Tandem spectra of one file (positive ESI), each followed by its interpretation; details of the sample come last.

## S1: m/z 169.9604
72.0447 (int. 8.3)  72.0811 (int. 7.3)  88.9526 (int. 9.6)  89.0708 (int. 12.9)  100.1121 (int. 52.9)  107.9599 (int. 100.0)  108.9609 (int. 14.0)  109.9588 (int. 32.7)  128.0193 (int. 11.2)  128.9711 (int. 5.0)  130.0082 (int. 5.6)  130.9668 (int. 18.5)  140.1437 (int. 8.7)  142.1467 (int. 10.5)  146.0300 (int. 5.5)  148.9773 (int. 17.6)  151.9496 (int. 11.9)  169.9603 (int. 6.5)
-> Likely inorganic or metal-containing ion. This scan alone may not settle the call. Estimated probability 0.78. Retention 0.6 min.

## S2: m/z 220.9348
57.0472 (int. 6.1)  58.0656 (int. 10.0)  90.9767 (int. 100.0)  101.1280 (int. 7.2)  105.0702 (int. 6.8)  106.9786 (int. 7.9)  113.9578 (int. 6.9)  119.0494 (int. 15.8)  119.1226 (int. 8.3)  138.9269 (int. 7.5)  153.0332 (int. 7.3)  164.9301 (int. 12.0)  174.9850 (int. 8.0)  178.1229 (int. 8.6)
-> Likely inorganic or metal-containing ion. Estimated probability 0.80. Retention 2.1 min.

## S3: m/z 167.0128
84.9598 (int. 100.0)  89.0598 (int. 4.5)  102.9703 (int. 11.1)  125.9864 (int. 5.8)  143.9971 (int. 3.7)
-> Likely inorganic or metal-containing ion. Estimated probability 0.80. Retention 2.9 min.

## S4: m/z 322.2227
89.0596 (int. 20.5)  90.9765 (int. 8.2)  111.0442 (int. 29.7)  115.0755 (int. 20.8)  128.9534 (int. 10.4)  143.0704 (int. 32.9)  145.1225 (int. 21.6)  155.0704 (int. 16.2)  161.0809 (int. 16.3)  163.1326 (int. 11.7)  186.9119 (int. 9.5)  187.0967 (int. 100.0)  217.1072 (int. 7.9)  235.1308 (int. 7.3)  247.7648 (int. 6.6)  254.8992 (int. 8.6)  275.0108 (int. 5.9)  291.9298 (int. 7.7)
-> By mass alone: 163.1326 C8H19O3+, 89.0596 C4H9O2+. Ranked ion formulas (unconfirmed): C15H32NO6+ 0.34. Retention 5.6 min.

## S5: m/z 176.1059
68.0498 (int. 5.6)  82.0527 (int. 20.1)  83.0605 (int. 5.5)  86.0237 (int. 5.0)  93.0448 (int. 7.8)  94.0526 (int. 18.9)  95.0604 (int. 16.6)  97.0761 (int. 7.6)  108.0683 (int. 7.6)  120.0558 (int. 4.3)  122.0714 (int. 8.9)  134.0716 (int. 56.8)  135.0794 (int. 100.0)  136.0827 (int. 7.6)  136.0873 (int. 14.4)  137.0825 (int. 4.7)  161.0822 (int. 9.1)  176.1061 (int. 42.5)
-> Ion formula probably C11H14NO+. This spectrum alone may not be enough to confirm it. Retention 7.9 min.

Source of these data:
Acquired on: Q Exactive
Study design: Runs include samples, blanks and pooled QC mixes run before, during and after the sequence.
Title: Laboratory UC Berkeley Metabolomics
